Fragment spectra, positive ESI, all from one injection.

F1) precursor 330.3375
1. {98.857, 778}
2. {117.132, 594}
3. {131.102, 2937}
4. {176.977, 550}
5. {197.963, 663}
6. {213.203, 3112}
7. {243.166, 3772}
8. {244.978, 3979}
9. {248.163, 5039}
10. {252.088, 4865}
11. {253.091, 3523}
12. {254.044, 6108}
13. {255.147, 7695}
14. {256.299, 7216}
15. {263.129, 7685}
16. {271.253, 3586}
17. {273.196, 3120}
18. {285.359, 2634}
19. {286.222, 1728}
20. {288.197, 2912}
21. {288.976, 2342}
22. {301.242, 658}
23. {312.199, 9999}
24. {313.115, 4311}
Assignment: Tentative composition C20H44NO2+. Some main peaks are unassigned, so the spectrum may be mixed. Retention time: 89 s.

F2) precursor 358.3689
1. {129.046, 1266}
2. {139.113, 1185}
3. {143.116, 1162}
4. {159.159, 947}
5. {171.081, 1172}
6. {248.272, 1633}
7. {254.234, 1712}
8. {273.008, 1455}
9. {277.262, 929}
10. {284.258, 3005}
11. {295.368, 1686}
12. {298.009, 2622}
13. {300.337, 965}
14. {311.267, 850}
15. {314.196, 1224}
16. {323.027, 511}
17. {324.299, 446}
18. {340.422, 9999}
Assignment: Tentative composition C22H48NO2+. Some main peaks are unassigned, so the spectrum may be mixed. Retention time: 93 s.

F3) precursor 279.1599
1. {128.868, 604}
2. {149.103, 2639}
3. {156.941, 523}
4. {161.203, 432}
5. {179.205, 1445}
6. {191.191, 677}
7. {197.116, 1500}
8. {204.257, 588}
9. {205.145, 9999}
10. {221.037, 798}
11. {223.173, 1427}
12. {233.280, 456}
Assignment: Tentative composition C16H23O4+. A better scan would help confirm this. Retention time: 96 s.

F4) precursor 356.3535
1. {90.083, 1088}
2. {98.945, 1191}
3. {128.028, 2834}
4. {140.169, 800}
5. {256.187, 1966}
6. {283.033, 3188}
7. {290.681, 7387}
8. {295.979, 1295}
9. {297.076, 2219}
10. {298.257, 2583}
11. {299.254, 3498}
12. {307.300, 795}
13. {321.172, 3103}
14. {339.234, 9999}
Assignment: Tentative composition C22H46NO2+. A better scan would help confirm this. Some main peaks are unassigned, so the spectrum may be mixed. Retention time: 98 s.

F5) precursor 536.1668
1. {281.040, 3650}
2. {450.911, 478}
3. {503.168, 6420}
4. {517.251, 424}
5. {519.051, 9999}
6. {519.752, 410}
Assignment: Reads as siloxane background ion. A better scan would help confirm this. (p = 0.93). Retention time: 106 s.

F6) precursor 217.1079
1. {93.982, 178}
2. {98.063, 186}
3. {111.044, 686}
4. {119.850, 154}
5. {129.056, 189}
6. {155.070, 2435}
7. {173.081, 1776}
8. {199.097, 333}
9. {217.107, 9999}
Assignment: Mass differences fit H2O to 199.097. Formula candidates: C10H17O5+ (score 0.75, explains 72%). If right, neutral C10H16O5, [M+H]+. Assuming C10H17O5+: fragments: 199.097 C10H15O4+, 173.081 C8H13O4+, 155.070 C8H11O3+, 129.056 C6H9O3+, 111.044 C6H7O2+. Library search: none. Retention time: 109 s.

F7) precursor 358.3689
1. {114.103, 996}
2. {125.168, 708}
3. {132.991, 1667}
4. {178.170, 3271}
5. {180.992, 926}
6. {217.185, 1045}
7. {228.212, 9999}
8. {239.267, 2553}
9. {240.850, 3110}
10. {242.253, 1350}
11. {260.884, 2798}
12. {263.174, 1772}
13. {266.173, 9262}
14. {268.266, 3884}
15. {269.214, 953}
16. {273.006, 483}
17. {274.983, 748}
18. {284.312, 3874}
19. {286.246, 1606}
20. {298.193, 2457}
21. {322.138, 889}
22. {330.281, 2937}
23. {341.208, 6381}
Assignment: Tentative composition C22H48NO2+. A better scan would help confirm this. Some main peaks are unassigned, so the spectrum may be mixed. Retention time: 114 s.

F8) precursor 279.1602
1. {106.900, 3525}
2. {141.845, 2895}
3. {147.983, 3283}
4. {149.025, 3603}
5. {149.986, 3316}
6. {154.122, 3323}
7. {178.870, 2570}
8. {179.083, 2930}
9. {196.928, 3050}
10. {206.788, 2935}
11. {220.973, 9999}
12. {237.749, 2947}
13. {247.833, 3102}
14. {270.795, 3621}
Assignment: Tentative composition C16H23O4+. A better scan would help confirm this. Retention time: 116 s.

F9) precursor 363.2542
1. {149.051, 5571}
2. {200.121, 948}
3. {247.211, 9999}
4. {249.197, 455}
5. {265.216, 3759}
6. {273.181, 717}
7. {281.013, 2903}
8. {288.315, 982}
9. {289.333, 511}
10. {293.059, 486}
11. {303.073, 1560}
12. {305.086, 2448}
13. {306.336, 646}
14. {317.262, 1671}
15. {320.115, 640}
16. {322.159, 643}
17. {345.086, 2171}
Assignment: Tentative composition C22H35O4+. A better scan would help confirm this. Some main peaks are unassigned, so the spectrum may be mixed. Retention time: 125 s.

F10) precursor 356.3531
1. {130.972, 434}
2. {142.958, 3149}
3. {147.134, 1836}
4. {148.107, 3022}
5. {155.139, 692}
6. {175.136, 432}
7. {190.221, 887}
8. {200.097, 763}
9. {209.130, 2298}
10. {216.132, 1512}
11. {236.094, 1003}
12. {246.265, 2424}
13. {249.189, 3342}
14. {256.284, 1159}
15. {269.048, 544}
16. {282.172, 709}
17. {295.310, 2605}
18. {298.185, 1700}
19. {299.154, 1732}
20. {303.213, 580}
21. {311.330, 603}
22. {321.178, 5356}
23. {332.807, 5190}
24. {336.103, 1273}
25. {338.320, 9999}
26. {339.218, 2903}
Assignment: Ion formula C22H46NO2+; adduct and structure open. Some main peaks are unassigned, so the spectrum may be mixed. Retention time: 130 s.

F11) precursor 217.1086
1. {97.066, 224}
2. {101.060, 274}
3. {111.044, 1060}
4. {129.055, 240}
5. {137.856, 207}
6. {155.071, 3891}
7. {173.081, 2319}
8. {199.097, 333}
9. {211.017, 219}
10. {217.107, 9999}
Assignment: Low-mass fragments fit 173.081 C8H13O4+, 155.071 C8H11O3+, 129.055 C6H9O3+, 111.044 C6H7O2+, 101.060 C5H9O2+. No formula scored well. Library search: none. Retention time: 130 s.

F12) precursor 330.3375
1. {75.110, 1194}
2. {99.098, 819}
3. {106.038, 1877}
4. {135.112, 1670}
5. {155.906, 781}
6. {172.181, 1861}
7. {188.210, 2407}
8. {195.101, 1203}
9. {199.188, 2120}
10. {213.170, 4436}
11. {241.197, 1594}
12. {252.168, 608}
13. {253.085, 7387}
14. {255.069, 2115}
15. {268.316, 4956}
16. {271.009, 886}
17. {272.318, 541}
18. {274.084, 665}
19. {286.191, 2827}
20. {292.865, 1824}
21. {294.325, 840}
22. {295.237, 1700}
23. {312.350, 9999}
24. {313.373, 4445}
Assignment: Tentative composition C20H44NO2+. Some main peaks are unassigned, so the spectrum may be mixed. Retention time: 132 s.

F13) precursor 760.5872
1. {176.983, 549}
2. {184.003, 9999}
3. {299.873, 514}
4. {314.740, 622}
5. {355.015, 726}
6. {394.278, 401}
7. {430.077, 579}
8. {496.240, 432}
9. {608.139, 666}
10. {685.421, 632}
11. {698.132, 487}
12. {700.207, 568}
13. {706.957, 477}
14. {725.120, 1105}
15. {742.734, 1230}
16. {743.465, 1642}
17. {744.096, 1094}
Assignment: Tentative composition C42H83NO8P+. Retention time: 134 s.

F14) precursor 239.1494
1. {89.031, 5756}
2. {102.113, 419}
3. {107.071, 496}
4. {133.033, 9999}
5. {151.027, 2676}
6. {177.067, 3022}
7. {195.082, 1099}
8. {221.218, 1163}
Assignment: Ion formula C10H23O6+; adduct and structure open. A better scan would help confirm this. Some main peaks are unassigned, so the spectrum may be mixed. Retention time: 137 s.

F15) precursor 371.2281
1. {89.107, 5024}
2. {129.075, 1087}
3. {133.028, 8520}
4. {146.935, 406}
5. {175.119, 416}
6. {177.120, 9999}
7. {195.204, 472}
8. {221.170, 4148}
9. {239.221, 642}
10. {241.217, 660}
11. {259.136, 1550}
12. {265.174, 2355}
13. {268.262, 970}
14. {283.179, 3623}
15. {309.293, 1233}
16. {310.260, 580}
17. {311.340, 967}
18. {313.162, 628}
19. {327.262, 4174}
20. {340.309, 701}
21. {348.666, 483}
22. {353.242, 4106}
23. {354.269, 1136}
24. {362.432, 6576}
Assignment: Ion formula C16H35O9+; adduct and structure open. A better scan would help confirm this. Some main peaks are unassigned, so the spectrum may be mixed. Retention time: 139 s.

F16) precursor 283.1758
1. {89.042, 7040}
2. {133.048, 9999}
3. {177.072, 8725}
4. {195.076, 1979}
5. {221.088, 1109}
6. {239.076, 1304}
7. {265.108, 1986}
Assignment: Tentative composition C12H27O7+. A better scan would help confirm this. Some main peaks are unassigned, so the spectrum may be mixed. Retention time: 141 s.

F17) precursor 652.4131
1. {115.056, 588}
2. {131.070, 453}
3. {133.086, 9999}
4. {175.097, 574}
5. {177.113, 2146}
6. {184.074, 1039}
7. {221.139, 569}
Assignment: [M+NH4]+ of C28H58O15, probably HO-PEG14-OH, OCCOCCOCCOCCOCCOCCOCCOCCOCCOCCOCCOCCOCCOCCO. Class: Organooxygen compounds. (p = 0.80). Retention time: 141 s.
Fragment ions: 131.070 = C6H11O3+; 133.086 = C6H13O3+; 175.097 = C8H15O4+; 177.113 = C8H17O4+; 184.074 = C9H12O4+•; 221.139 = C10H21O5+
Chance of each structure for C28H58O15 [M+NH4]+: HO-PEG14-OH, OCCOCCOCCOCCOCCOCCOCCOCCOCCOCCOCCOCCOCCOCCO 0.80; other 0.20

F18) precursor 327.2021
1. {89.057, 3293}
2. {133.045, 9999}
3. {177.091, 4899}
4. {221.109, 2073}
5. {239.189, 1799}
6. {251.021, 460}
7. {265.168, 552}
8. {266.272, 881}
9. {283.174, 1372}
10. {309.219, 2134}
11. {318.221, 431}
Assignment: Tentative composition C14H31O8+. Some main peaks are unassigned, so the spectrum may be mixed. Retention time: 143 s.

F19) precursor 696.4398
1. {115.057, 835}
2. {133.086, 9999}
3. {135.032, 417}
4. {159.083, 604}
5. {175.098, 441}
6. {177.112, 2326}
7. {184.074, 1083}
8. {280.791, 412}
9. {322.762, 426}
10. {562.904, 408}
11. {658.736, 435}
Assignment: [M+NH4]+ of C30H62O16, probably HO-PEG15-OH, OCCOCCOCCOCCOCCOCCOCCOCCOCCOCCOCCOCCOCCOCCOCCO. A better scan would help confirm this. (p = 0.72). Retention time: 143 s.
Fragment ions: 133.086 = C6H13O3+; 177.112 = C8H17O4+; 184.074 = C9H12O4+•
Chance of each structure for C30H62O16 [M+NH4]+: HO-PEG15-OH, OCCOCCOCCOCCOCCOCCOCCOCCOCCOCCOCCOCCOCCOCCOCCO 0.72; other 0.28

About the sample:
Organism: Homo sapiens
MS platform: LTQ Orbitrap Velos
Study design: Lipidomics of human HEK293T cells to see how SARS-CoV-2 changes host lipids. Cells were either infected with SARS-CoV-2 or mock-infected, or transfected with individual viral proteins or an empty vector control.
Material: cells
Strain: HEK293T
Time: 48 h
Project: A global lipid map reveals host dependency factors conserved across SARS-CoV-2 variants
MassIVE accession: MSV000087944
